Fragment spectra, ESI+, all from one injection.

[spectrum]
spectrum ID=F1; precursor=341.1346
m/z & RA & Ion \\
109.0651 & 12 & C7H9O+ \\
111.0442 & 30 & C6H7O2+ \\
124.0761 & 15 & C7H10NO+ \\
140.0706 & 12 & C7H10NO2+ \\
147.0808 & 14 & C10H11O+ \\
152.0709 & 13 & C8H10NO2+ \\
159.0811 & 13 & C11H11O+ \\
161.0961 & 12 & C11H13O+ \\
163.0751 & 12 & C10H11O2+ \\
175.0749 & 12 & C11H11O2+ \\
177.0902 & 12 & C11H13O2+ \\
187.0751 & 12 & C12H11O2+ \\
187.1117 & 14 & C13H15O+ \\
189.0906 & 20 & C12H13O2+ \\
203.0697 & 15 & C12H11O3+ \\
203.1055 & 11 &  \\
215.1058 & 12 &  \\
217.0860 & 18 & C13H13O3+ \\
231.1009 & 20 & C14H15O3+ \\
234.1124 & 15 & C13H16NO3+ \\
251.1398 & 19 & C13H19N2O3+ (loss of C2H2O4) \\
259.0974 & 25 &  \\
263.1001 & 14 &  \\
277.1149 & 28 &  \\
278.1030 & 22 & C14H16NO5+ (loss of CH5NO2) \\
281.1109 & 14 &  \\
287.0935 & 12 &  \\
295.1266 & 29 &  \\
296.1137 & 18 & C14H18NO6+ (loss of CH3NO) \\
305.1090 & 36 &  \\
306.0972 & 23 & C15H16NO6+ (loss of H2O + NH3) \\
309.1091 & 13 & C14H17N2O6+ (loss of CH4O) \\
323.1226 & 84 &  \\
323.1615 & 31 &  \\
324.1067 & 33 &  \\
341.1346 & 100 & C15H21N2O7+ precursor \\
Assignment: Composition C15H21N2O7+; not identified further. Retention time: 2.6 min.

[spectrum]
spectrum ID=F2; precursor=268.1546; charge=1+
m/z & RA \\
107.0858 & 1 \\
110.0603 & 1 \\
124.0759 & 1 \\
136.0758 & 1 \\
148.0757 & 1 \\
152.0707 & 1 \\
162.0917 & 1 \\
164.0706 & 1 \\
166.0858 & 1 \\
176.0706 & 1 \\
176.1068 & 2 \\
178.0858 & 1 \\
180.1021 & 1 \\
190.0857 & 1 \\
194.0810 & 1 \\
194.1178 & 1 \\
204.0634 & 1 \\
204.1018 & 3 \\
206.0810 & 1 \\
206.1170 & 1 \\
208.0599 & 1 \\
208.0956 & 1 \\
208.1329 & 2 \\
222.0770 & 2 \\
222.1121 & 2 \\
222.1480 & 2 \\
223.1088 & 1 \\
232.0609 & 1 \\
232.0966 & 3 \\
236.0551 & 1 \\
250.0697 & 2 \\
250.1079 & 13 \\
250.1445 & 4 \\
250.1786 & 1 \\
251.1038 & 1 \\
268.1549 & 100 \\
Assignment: Composition C14H22NO4+; not identified further. Retention time: 1.9 min.

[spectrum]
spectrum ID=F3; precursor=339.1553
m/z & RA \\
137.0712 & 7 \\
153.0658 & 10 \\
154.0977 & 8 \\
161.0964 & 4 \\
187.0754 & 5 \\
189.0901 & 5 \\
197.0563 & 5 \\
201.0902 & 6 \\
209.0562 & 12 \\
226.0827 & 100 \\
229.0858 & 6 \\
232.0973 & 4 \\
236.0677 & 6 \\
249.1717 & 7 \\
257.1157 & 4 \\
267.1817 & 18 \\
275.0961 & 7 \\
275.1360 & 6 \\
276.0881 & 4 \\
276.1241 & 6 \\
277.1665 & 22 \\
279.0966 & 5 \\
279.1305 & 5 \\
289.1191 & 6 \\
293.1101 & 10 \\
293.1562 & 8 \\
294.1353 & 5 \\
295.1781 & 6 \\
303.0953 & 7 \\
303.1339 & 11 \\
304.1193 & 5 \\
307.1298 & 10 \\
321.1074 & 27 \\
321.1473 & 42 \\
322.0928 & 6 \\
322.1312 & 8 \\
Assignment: Losses from the precursor: CH4O to 307.1298, 2 H2O to 303.1339. Small ions: 154.0977 C7H12N3O+, 153.0658 C7H9N2O2+, 137.0712 C7H9N2O+. Retention time: 2.6 min.

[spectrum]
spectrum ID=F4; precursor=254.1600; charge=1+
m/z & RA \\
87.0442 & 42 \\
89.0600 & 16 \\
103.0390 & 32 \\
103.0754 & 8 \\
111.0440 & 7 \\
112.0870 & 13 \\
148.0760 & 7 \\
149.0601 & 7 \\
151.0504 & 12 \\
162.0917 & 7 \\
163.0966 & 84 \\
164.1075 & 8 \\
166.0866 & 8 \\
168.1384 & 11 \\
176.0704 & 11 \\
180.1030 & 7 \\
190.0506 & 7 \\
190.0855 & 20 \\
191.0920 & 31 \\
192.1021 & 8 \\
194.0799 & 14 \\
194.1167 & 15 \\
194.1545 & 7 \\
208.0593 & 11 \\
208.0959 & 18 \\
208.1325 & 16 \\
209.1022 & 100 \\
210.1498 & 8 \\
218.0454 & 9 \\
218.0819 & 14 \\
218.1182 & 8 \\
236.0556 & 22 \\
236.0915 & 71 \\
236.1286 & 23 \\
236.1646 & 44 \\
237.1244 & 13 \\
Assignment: Likely formula C10H20O6 ([M+NH4]+, ion C10H24NO6+). Retention time: 1.9 min.

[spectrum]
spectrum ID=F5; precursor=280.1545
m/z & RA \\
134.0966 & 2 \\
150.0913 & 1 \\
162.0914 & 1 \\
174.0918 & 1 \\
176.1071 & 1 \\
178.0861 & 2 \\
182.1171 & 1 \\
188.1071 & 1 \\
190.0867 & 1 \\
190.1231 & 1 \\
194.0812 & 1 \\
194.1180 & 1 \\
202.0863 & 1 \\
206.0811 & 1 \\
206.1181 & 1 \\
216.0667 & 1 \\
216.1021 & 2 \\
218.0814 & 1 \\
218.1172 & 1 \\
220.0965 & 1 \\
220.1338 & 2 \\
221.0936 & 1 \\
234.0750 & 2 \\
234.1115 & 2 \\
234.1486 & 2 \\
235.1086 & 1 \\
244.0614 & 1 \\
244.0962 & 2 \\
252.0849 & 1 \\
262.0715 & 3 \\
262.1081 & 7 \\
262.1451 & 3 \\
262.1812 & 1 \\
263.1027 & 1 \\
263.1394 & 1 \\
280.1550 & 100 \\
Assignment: Composition C15H22NO4+; not identified further. Retention time: 2.0 min.

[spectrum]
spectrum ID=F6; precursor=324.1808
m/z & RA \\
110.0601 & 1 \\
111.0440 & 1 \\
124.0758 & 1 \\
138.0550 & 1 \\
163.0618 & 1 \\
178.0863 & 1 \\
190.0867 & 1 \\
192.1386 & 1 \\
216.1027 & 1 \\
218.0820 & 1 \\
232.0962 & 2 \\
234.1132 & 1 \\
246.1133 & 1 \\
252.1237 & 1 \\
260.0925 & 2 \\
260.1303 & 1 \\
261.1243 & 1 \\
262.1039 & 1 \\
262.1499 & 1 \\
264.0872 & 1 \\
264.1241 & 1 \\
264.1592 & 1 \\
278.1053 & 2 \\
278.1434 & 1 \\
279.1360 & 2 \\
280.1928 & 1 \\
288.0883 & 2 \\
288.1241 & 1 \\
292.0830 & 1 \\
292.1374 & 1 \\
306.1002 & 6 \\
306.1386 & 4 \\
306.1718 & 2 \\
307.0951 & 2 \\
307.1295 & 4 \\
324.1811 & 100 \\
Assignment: Losses from the precursor: C2H4O2 to 264.1592, C5H8O4 to 192.1386. Small ions: 138.0550 C7H8NO2+, 124.0758 C7H10NO+, 111.0440 C6H7O2+, 110.0601 C6H8NO+. Retention time: 2.0 min.

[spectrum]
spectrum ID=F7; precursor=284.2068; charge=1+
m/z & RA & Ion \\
89.0598 & 63 & C4H9O2+ \\
133.0860 & 56 & C6H13O3+ \\
151.0967 & 5 & C6H15O4+ \\
177.1123 & 10 &  \\
195.1229 & 5 & C8H19O5+ (loss of C4H11NO) \\
239.1492 & 100 & C10H23O6+ (loss of C2H7N) \\
Assignment: Tentatively 3,6,9,12,15-Pentaoxaheptadecan-1-ol, CCOCCOCCOCCOCCOCCO (C12H26O6, [M+NH4]+). Likely class: Organooxygen compounds. Retention time: 2.5 min.
Candidates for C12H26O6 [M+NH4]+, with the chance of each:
3,6,9,12,15-Pentaoxaheptadecan-1-ol, CCOCCOCCOCCOCCOCCO: 0.55
not listed: 0.45

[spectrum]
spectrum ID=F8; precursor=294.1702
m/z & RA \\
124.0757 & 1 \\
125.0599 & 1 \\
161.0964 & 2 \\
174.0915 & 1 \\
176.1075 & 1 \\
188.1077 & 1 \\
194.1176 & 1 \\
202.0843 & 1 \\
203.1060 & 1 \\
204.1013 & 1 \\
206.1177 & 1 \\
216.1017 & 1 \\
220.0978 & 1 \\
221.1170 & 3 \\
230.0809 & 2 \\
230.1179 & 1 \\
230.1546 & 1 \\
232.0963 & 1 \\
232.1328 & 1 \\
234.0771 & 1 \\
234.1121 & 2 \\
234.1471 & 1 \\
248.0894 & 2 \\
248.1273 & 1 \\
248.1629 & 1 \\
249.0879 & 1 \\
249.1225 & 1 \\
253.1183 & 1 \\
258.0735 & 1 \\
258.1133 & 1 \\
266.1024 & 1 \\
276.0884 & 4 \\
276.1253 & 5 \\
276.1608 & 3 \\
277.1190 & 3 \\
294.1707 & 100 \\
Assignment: Ion formula probably C16H24NO4+. Retention time: 2.2 min.

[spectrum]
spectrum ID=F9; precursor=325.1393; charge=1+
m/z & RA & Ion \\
81.0336 & 2 & C5H5O+ \\
124.0759 & 3 & C7H10NO+ \\
140.0707 & 3 & C7H10NO2+ \\
152.0704 & 2 & C8H10NO2+ \\
173.0963 & 3 & C12H13O+ \\
209.1170 & 3 & C12H17O3+ \\
215.0690 & 2 &  \\
218.0821 & 2 & C12H12NO3+ \\
218.1173 & 3 & C13H16NO2+ \\
220.0975 & 3 & C12H14NO3+ \\
235.1107 & 2 &  \\
237.0872 & 3 & C11H13N2O4+ (loss of C4H8O2) \\
237.1135 & 3 &  \\
246.1130 & 2 & C14H16NO3+ (loss of CH5NO3) \\
247.1070 & 2 & C13H15N2O3+ (loss of C2H6O3) \\
261.0763 & 3 & C14H13O5+ (loss of CH8N2O) \\
261.1252 & 5 &  \\
262.1075 & 5 & C14H16NO4+ (loss of CH5NO2) \\
263.1052 & 3 &  \\
263.1386 & 5 & C14H19N2O3+ (loss of CH2O3) \\
264.1259 & 2 &  \\
265.1190 & 3 & C13H17N2O4+ (loss of C2H4O2) \\
275.1042 & 3 &  \\
279.0941 & 4 &  \\
279.1336 & 7 & C14H19N2O4+ (loss of CH2O2) \\
280.1187 & 4 & C14H18NO5+ (loss of CH3NO) \\
281.1512 & 2 &  \\
289.0812 & 3 &  \\
289.1183 & 16 & C15H17N2O4+ (loss of 2 H2O) \\
290.1025 & 5 & C15H16NO5+ (loss of H2O + NH3) \\
293.1139 & 4 & C14H17N2O5+ (loss of CH4O) \\
307.0919 & 11 &  \\
307.1294 & 35 & C15H19N2O5+ (loss of H2O) \\
307.1661 & 4 &  \\
308.1142 & 9 & C15H18NO6+ (loss of NH3) \\
325.1407 & 100 & C15H21N2O6+ precursor \\
Assignment: Likely formula C15H20N2O6 ([M+H]+, ion C15H21N2O6+). Retention time: 2.1 min.

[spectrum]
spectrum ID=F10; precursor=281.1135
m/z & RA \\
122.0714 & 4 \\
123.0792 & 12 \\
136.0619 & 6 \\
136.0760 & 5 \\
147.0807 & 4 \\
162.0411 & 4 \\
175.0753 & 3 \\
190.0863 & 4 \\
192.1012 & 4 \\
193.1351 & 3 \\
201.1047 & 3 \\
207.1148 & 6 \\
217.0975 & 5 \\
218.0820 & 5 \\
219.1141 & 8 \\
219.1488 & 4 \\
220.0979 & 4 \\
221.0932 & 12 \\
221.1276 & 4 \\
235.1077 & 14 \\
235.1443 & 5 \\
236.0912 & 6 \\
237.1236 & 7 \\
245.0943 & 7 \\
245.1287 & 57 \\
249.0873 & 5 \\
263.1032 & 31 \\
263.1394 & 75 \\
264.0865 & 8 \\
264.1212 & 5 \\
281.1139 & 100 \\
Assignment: Ion formula probably C13H17N2O5+. This spectrum alone may not be enough to confirm it. Retention time: 2.0 min.

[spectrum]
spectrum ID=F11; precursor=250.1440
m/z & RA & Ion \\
98.0601 & 1 & C5H8NO+ \\
111.0443 & 1 & C6H7O2+ \\
113.0598 & 1 & C6H9O2+ \\
124.0757 & 1 & C7H10NO+ \\
126.0551 & 1 & C6H8NO2+ \\
140.0706 & 1 & C7H10NO2+ \\
146.0964 & 1 & C10H12N+ \\
148.0756 & 1 & C9H10NO+ \\
150.0912 & 1 & C9H12NO+ \\
158.0966 & 1 & C11H12N+ (loss of C3H8O3) \\
160.0754 & 1 & C10H10NO+ (loss of C4H10O2) \\
160.1121 & 1 & C11H14N+ (loss of C3H6O3) \\
162.0909 & 1 & C10H12NO+ (loss of C4H8O2) \\
176.0708 & 1 & C10H10NO2+ (loss of C4H10O) \\
176.1068 & 2 & C11H14NO+ (loss of C3H6O2) \\
186.0915 & 1 & C12H12NO+ (loss of C2H8O2) \\
188.1264 & 1 &  \\
188.1437 & 1 & C13H18N+ (loss of CH2O3) \\
190.0854 & 2 & C11H12NO2+ (loss of C3H8O) \\
190.1224 & 3 & C12H16NO+ (loss of C2H4O2) \\
192.1023 & 1 & C11H14NO2+ (loss of C3H6O) \\
204.1015 & 4 & C12H14NO2+ (loss of C2H6O) \\
204.1383 & 2 & C13H18NO+ (loss of CH2O2) \\
205.0966 & 2 &  \\
206.1174 & 3 & C12H16NO2+ (loss of C2H4O) \\
208.0347 & 1 &  \\
208.0973 & 1 & C11H14NO3+ (loss of C3H6) \\
214.0861 & 1 &  \\
214.1228 & 1 & C14H16NO+ (loss of 2 H2O) \\
218.0822 & 1 &  \\
222.1103 & 1 &  \\
232.0622 & 1 &  \\
232.0970 & 13 &  \\
232.1335 & 5 & C14H18NO2+ (loss of H2O) \\
233.0930 & 1 &  \\
250.1443 & 100 & C14H20NO3+ precursor \\
Assignment: Composition C14H20NO3+; not identified further. Retention time: 2.0 min.

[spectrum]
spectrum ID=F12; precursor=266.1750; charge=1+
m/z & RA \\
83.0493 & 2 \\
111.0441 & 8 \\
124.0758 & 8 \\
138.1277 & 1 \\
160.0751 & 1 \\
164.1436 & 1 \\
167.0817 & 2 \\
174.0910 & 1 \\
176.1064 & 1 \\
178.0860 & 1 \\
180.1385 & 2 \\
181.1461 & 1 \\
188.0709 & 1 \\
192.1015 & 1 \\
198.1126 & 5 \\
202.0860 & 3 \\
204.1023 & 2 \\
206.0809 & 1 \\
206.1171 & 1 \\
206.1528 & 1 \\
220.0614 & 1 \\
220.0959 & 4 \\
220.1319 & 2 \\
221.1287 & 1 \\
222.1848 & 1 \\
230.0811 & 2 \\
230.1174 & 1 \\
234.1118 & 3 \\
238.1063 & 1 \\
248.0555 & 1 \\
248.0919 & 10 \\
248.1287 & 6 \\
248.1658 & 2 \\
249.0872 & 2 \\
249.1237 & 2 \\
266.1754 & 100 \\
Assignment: Ion formula probably C15H24NO3+. Retention time: 2.5 min.

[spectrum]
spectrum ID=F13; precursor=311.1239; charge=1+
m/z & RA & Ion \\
91.0543 & 7 & C7H7+ \\
119.0856 & 8 & C9H11+ \\
124.0757 & 8 & C7H10NO+ \\
131.0856 & 11 & C10H11+ \\
133.1013 & 7 & C10H13+ \\
136.0757 & 8 & C8H10NO+ \\
159.0807 & 10 & C11H11O+ \\
161.0965 & 8 & C11H13O+ \\
163.0756 & 7 & C10H11O2+ \\
175.0751 & 8 & C11H11O2+ \\
177.0901 & 9 &  \\
187.0753 & 7 & C12H11O2+ \\
201.0910 & 8 & C13H13O2+ \\
204.1027 & 10 & C12H14NO2+ \\
205.0835 & 8 &  \\
220.0973 & 9 & C12H14NO3+ (loss of C2H5NO3) \\
229.0850 & 8 &  \\
247.1068 & 12 &  \\
247.1437 & 7 &  \\
248.0918 & 16 & C13H14NO4+ (loss of CH5NO2) \\
249.1249 & 11 &  \\
250.1067 & 7 & C13H16NO4+ (loss of CH3NO2) \\
251.1053 & 9 &  \\
263.1400 & 9 &  \\
265.1175 & 22 &  \\
266.1029 & 11 & C13H16NO5+ (loss of CH3NO) \\
267.1334 & 7 & C13H19N2O4+ (loss of CO2) \\
275.1005 & 16 &  \\
275.1384 & 13 &  \\
276.0876 & 10 & C14H14NO5+ (loss of H2O + NH3) \\
279.0980 & 10 & C13H15N2O5+ (loss of CH4O) \\
293.1129 & 66 & C14H17N2O5+ (loss of H2O) \\
293.1499 & 47 &  \\
294.0981 & 20 & C14H16NO6+ (loss of NH3) \\
294.1350 & 7 &  \\
311.1241 & 100 & C14H19N2O6+ precursor \\
Assignment: Likely formula C14H18N2O6 ([M+H]+, ion C14H19N2O6+). Retention time: 2.4 min.

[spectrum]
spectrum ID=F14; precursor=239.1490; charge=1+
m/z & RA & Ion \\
89.0598 & 100 & C4H9O2+ (piece *CCOCCO) \\
133.0860 & 42 & C6H13O3+ (piece *CCOCCOCCO) \\
175.1237 & 4 &  \\
193.1341 & 4 &  \\
221.0938 & 6 &  \\
221.1289 & 10 &  \\
Assignment: Likely pentaethylene glycol, OCCOCCOCCOCCOCCO (C10H22O6, [M+H]+). Likely class: Organooxygen compounds. Retention time: 2.1 min.
Candidates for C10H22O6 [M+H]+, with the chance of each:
pentaethylene glycol, OCCOCCOCCOCCOCCO: 0.77
not listed: 0.23

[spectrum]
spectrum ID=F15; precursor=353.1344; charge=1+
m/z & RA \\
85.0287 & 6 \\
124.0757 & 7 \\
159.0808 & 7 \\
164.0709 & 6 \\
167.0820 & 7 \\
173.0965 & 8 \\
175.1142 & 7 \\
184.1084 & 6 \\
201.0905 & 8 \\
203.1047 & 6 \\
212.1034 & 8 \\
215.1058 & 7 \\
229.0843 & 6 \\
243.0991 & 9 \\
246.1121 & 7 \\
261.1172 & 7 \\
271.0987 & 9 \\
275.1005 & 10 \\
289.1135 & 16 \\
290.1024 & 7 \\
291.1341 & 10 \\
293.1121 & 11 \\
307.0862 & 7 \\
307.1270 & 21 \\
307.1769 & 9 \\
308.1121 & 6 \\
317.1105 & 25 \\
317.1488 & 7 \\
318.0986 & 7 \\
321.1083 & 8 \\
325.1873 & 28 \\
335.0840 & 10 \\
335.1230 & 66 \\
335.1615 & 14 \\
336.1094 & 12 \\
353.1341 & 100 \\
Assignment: Ion formula probably C16H21N2O7+. Retention time: 2.5 min.

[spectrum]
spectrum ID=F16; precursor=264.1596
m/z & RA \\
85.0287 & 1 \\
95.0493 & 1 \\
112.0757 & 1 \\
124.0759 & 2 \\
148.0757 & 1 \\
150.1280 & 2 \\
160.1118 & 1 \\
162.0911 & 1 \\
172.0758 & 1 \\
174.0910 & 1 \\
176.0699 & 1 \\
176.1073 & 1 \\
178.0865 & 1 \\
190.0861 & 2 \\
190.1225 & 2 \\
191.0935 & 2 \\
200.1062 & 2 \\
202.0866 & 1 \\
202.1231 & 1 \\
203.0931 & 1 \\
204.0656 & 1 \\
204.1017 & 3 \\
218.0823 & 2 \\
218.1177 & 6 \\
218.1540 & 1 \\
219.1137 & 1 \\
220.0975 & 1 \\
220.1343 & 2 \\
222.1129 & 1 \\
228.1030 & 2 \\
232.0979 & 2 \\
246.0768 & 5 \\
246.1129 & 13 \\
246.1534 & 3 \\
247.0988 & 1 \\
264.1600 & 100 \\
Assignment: Ion formula probably C15H22NO3+. This scan alone may not settle the call. Retention time: 2.3 min.

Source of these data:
Source given for the study: environmental samples
MS platform: Q Exactive
Material: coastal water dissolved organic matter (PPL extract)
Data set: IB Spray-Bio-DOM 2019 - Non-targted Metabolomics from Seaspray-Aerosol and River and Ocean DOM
